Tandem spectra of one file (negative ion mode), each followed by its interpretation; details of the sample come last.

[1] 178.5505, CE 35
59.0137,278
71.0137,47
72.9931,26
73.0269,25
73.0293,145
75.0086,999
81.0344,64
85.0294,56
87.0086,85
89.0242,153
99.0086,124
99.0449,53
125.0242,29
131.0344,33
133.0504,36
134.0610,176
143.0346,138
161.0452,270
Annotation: Unknown. It comes off at 0.8 min.

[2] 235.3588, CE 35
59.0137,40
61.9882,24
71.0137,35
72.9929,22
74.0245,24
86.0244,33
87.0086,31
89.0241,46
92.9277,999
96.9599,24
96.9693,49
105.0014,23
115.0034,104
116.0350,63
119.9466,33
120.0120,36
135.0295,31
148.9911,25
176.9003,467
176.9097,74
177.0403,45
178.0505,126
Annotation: Not annotated. It comes off at 0.8 min.

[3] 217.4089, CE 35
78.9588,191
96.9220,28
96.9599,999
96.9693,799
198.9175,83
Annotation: Likely inorganic or metal-containing ion. It comes off at 0.7 min.

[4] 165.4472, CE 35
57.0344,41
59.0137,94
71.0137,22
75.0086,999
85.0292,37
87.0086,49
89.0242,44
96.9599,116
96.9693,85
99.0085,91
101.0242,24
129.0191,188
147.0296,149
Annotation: Unassigned. It comes off at 0.8 min.

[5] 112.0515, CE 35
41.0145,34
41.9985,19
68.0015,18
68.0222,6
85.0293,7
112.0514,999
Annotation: [M-H]- of C4H7N3O, probably Creatinine, CN1CC(=O)NC1=N. Class: Carboxylic acids and derivatives. It comes off at 0.9 min.
Assigned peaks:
41.9985 CNO- cyanate
68.0015 C2N2O-•
112.0514 C4H6N3O- (precursor)
Structure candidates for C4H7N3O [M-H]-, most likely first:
Creatinine, CN1CC(=O)NC1=N (0.73)
2-amino-N-cyanopropanamide, CC(N)C(=O)NC#N (0.04)
something else (0.23)

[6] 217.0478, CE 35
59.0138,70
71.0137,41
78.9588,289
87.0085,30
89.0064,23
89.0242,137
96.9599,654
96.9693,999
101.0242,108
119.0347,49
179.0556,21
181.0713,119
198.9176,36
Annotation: [M+Cl]- of C6H14O6; probably Mannitol, OCC(O)C(O)C(O)C(O)CO or a near isomer. The spectrum may be mixed. It comes off at 0.8 min.
Assigned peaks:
59.0138 C2H3O2- loss of C4H11ClO4
71.0137 C3H3O2- loss of C3H11ClO4
78.9588 CClO2- loss of C5H14O4
89.0242 C3H5O3- loss of C3H9ClO3
96.9693 CH2ClO3- loss of C5H12O3
101.0242 C4H5O3- loss of C2H9ClO3
119.0347 C4H7O4- loss of C2H7ClO2
181.0713 C6H13O6- loss of HCl
Structure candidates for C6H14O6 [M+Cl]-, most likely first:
Mannitol, OCC(O)C(O)C(O)C(O)CO (0.77)
something else (0.23)

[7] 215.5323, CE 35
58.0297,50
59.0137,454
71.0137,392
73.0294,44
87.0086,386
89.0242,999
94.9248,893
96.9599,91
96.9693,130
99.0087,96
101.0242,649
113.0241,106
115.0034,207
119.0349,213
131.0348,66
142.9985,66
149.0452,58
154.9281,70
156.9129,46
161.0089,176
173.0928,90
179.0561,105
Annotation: Not annotated. It comes off at 0.8 min.

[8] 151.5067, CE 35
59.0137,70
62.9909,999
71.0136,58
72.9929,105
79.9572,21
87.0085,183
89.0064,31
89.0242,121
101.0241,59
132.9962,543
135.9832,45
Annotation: Unassigned. It comes off at 0.8 min.

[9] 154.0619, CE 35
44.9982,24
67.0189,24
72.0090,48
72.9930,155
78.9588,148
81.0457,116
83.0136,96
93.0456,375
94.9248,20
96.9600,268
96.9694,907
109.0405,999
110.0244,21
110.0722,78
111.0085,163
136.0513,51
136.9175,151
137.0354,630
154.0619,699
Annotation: [M-H]- of C6H9N3O2, probably histidine, NC(Cc1c[nH]cn1)C(=O)O. Class: Carboxylic acids and derivatives. It comes off at 0.8 min.
Assigned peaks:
72.0090 C2H2NO2- loss of C4H6N2
81.0457 C4H5N2- from *Cc1c[nH]cn1
83.0136 C4H3O2- loss of C2H5N3
93.0456 C5H5N2- loss of CH3NO2
109.0405 C5H5N2O- loss of CH3NO
110.0722 C5H8N3- loss of CO2
136.0513 C6H6N3O- loss of H2O
137.0354 C6H5N2O2- loss of NH3
154.0619 C6H8N3O2- (precursor)
Structure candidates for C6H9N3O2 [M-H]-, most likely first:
histidine, NC(Cc1c[nH]cn1)C(=O)O (0.77)
NC(Cc1cn2n1C2)C(=O)O (0.07)
2-amino-3-(4H-pyrazol-3-yl)propanoic acid, NC(CC1=NN=CC1)C(=O)O (0.04)
3-Imidazolyl-alanine, NC(Cc1ncc[nH]1)C(=O)O (0.03)
something else (0.09)

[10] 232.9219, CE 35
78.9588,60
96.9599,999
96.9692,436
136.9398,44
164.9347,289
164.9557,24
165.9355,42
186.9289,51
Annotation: Likely inorganic or metal-containing ion. It comes off at 0.7 min.

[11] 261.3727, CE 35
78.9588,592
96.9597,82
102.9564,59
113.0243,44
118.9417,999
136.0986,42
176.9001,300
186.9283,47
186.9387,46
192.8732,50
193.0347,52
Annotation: Likely inorganic or metal-containing ion. It comes off at 0.7 min.

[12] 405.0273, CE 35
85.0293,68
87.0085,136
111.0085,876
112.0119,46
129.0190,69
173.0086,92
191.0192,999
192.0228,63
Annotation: Ranked ion formulas (unconfirmed): C18H13O9S- (88% of fragment height). The first would be C18H14O9S as [M-H]-. Assuming C18H13O9S-: fragments: 191.0192 C6H7O7-, 173.0086 C6H5O6-, 129.0190 C5H5O4-, 111.0085 C5H3O3-, 87.0085 C3H3O3-, 85.0293 C4H5O2-. It comes off at 0.9 min.

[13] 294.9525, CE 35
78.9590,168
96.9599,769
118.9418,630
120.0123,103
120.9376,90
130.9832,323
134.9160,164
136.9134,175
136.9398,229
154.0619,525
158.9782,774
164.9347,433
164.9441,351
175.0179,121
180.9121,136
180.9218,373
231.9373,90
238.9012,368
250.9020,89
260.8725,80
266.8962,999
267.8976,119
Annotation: Likely inorganic or metal-containing ion. It comes off at 0.7 min.

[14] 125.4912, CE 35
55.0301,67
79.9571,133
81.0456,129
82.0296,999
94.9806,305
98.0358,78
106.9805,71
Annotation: No annotation. It comes off at 0.8 min.

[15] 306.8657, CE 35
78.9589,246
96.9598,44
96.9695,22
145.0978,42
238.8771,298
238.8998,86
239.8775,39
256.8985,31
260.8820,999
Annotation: Likely inorganic or metal-containing ion. The spectrum may be mixed. It comes off at 0.7 min.

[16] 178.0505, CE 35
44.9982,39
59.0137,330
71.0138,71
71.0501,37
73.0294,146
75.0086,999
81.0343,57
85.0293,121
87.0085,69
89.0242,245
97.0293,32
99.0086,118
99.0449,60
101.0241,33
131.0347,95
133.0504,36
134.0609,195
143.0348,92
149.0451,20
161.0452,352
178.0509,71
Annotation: Neutral losses: CO2 to 134.0609. Fragments with one fitting formula: 99.0449 C5H7O2-, 99.0086 C4H3O3-, 85.0293 C4H5O2-, 81.0343 C5H5O-, 71.0138 C3H3O2-, 59.0137 C2H3O2-. It comes off at 0.8 min.

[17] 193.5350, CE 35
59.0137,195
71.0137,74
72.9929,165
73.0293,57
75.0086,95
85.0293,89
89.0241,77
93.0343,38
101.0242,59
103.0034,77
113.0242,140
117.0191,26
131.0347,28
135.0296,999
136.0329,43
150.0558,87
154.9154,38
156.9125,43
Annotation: Not annotated. It comes off at 0.8 min.

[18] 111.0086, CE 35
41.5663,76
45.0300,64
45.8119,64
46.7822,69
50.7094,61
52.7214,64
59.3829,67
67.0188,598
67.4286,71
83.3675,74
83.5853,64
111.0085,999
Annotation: Composition C5H3O3-; not identified further. This scan alone may not settle the call. It comes off at 0.9 min.

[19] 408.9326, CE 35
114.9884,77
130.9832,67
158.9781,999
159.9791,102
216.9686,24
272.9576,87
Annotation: Likely inorganic or metal-containing ion. It comes off at 0.7 min.

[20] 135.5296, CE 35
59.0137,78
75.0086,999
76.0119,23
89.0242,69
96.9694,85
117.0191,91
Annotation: No annotation. It comes off at 0.9 min.

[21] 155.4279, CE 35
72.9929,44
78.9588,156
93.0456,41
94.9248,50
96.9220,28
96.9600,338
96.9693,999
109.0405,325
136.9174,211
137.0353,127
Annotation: Likely inorganic or metal-containing ion. It comes off at 0.8 min.

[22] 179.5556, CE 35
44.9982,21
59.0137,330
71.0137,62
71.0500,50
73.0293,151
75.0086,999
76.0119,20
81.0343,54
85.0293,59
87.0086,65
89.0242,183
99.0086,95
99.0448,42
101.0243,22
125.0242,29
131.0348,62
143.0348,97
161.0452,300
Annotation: Not annotated. It comes off at 0.8 min.

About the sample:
Acquired on: Thermo Orbitrap Exploris 480
Run details: run type: pooled QC; material: Urine; chromatography: Reversed phase; ACQUITY UPLC HSS C18 (100 x 2.1mm,1.8um)
Project: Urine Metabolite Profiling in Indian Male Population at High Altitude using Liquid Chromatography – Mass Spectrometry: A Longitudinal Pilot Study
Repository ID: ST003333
